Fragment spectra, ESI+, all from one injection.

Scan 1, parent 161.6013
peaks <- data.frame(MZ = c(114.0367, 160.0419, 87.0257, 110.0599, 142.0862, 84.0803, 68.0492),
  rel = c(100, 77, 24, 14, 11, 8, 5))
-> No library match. No formula scored well. Elutes at 6.9 min.

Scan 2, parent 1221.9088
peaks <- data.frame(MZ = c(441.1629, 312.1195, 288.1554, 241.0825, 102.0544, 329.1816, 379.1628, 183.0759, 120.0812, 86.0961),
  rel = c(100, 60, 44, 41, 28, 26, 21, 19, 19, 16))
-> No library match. No formula scored well. Low-mass fragments fit 102.0544 C4H8NO2+, 86.0961 C5H12N+. Often a marker: 86.0961 (leucine or isoleucine immonium); isomers are possible. Elutes at 11.0 min.

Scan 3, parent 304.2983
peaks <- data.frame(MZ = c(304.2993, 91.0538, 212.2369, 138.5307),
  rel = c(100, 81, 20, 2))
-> [M]+ of C21H38N: Benzododecinium, CCCCCCCCCCCC[N+](C)(C)Cc1ccccc1, or an isomer much like it. Likely class: Benzene and substituted derivatives. Estimated probability 0.97. Elutes at 11.4 min.
Peak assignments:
- 91.0538: C7H7+
- 212.2369: C14H30N+ (loss of C7H8)
- 304.2993: C21H38N+ precursor
Candidates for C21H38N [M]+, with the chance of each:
- Benzododecinium, CCCCCCCCCCCC[N+](C)(C)Cc1ccccc1: 97%
- something else: 3%

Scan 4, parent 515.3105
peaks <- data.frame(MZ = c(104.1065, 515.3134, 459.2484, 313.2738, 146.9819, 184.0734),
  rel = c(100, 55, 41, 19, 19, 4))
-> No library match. No formula scored well. Losses from the precursor: C4H8 to 459.2484. Low-mass fragments fit 104.1065 C5H14NO+. Often a marker: 104.1065 (choline); isomers are possible. Elutes at 11.8 min.

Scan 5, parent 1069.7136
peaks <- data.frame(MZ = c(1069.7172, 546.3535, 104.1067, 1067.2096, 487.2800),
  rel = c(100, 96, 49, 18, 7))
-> Composition C52H108N2NaO14P2+; not identified further. Elutes at 13.0 min.

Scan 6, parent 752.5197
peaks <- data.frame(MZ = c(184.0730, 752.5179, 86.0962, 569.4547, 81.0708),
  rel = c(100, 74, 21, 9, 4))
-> Tentatively the lipid PC 34:5 (C42H74NO8P, [M+H]+). Estimated probability 0.61. Elutes at 20.4 min.
Peak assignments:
- 86.0962: C5H12N+
- 569.4547: C37H61O4+
- 752.5179: C42H75NO8P+ precursor

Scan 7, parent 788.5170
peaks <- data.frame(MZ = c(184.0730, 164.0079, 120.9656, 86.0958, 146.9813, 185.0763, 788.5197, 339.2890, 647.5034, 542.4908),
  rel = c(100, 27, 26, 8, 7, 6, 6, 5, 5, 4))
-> Ion formula probably C45H75NO8P+. This scan alone may not settle the call. Estimated probability 0.78. Elutes at 20.7 min.
Peak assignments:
- 86.0958: C5H12N+
- 339.2890: C21H39O3+
- 788.5197: C45H75NO8P+ precursor

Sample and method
Organism or sample type: Mus musculus
MS platform: impact II
Study design: Murine airway epithelial LA-4 cells and RAW264.7 macrophages were exposed to Burkholderia thailandensis at two multiplicities of infection and sampled at several times after exposure. Cell extracts and conditioned media were profiled by LC-MS/MS, alongside bacterial monocultures and unexposed cells.
Preparation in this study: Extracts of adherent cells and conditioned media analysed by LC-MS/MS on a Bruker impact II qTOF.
This injection: time: 24 h post exposure; strain: LA-4; treatment: unexposed control; material: cells
Study: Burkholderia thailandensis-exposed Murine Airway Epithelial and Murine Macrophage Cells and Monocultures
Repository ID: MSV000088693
